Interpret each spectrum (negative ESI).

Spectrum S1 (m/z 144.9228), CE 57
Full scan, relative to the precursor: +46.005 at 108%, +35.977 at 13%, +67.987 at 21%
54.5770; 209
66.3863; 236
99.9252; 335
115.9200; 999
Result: Likely inorganic or metal-containing ion. tR 220 s.

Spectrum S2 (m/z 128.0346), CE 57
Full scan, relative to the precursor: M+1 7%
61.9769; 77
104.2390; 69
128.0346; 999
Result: Best ion formula, uncertain: C5H6NO3-. A better scan would help confirm this. tR 222 s.

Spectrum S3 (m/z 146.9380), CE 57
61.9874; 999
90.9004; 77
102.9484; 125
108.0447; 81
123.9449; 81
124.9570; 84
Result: Likely inorganic or metal-containing ion. A better scan would help confirm this. The spectrum may be mixed. tR 225 s.

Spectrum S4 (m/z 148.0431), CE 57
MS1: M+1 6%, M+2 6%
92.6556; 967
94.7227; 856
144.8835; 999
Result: Best ion formula, uncertain: C5H8NO4-. What was isolated is the M+2 isotope of that ion. tR 225 s.

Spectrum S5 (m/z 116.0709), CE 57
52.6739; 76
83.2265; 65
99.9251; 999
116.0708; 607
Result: Ion formula C5H10NO2-; adduct and structure open. A better scan would help confirm this. The spectrum may be mixed. tR 224 s.

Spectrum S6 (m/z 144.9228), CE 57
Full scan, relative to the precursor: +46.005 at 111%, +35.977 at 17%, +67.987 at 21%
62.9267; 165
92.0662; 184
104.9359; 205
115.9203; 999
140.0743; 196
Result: Likely inorganic or metal-containing ion. tR 225 s.

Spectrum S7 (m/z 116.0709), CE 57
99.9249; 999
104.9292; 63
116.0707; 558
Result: Ion formula C5H10NO2-; adduct and structure open. A better scan would help confirm this. The spectrum may be mixed. tR 219 s.

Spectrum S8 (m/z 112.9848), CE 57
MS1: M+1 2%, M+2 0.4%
68.9949; 999 = CF3- (loss of CO2)
Result: [M-H]- of C2HF3O2, probably Trifluoroacetic acid, O=C(O)C(F)(F)F. A better scan would help confirm this. tR 225 s.
Candidates for C2HF3O2 [M-H]-, with the chance of each: Trifluoroacetic acid, O=C(O)C(F)(F)F (0.77); something else (0.23)

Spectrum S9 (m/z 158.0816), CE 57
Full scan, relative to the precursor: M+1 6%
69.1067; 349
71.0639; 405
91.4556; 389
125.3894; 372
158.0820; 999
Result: Best ion formula, uncertain: C7H12NO3-. A better scan would help confirm this. Some main peaks are unassigned, so the spectrum may be mixed. tR 221 s.

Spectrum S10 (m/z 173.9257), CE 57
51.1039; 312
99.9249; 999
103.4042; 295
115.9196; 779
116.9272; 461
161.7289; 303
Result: Likely metal adduct ion. tR 223 s.

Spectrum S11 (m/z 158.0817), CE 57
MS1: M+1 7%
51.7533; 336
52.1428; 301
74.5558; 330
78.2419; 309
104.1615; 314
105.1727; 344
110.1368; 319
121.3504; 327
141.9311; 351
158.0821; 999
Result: Best ion formula, uncertain: C7H12NO3-. A better scan would help confirm this. Some main peaks are unassigned, so the spectrum may be mixed. tR 225 s.

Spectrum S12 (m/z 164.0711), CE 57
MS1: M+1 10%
54.3885; 81
72.0081; 284 = C2H2NO2- (loss of C7H8)
90.7739; 74
142.3365; 86
147.0446; 999 = C9H7O2- (loss of NH3)
164.0715; 699 = C9H10NO2- precursor
Result: Best structure, with high confidence: Phenylalanine, NC(Cc1ccccc1)C(=O)O (C9H11NO2, [M-H]-). tR 225 s.
Candidates for C9H11NO2 [M-H]-, with the chance of each: Phenylalanine, NC(Cc1ccccc1)C(=O)O (0.97); something else (0.03)

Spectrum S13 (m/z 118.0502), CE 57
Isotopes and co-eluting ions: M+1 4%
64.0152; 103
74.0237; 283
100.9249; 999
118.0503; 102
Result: Best ion formula, uncertain: C4H8NO3-. tR 224 s.

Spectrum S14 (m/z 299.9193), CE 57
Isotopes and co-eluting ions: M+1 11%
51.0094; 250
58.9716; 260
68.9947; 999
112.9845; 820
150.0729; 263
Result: Likely inorganic or metal-containing ion. A better scan would help confirm this. tR 222 s.

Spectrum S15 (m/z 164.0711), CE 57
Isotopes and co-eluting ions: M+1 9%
72.0083; 291 = C2H2NO2- (loss of C7H8)
118.4557; 66
147.0444; 999 = C9H7O2- (loss of NH3)
164.0707; 581 = C9H10NO2- precursor
Result: Best structure, with high confidence: Phenylalanine, NC(Cc1ccccc1)C(=O)O (C9H11NO2, [M-H]-). tR 220 s.
Candidates for C9H11NO2 [M-H]-, with the chance of each: Phenylalanine, NC(Cc1ccccc1)C(=O)O (0.97); something else (0.03)

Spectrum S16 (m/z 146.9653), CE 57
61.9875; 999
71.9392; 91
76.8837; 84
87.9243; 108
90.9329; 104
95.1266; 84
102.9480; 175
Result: Likely inorganic or metal-containing ion. A better scan would help confirm this. tR 224 s.

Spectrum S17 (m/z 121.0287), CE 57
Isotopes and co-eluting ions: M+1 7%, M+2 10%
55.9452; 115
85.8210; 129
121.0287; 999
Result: Best ion formula, uncertain: C7H5O2-. Possibly formed in the source. tR 221 s.

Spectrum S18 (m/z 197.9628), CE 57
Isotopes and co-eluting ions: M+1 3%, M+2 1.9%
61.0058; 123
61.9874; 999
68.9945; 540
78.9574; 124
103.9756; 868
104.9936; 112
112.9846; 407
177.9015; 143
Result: Likely salt cluster ion: C2NO5F3Na-. tR 224 s.

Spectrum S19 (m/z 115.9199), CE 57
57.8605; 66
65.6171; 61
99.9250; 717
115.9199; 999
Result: Likely inorganic or metal-containing ion. A better scan would help confirm this. The spectrum may be mixed. tR 223 s.

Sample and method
Mass spectrometer: Thermo Q Exactive HF hybrid Orbitrap
Run type: medium control
Medium: Brain Heart Infusion
Material: bacterial growth medium
Treatment: Milnacipranhydrochloride
Dose: 20 µM
Run details: sample source: bacterial growth media
Project: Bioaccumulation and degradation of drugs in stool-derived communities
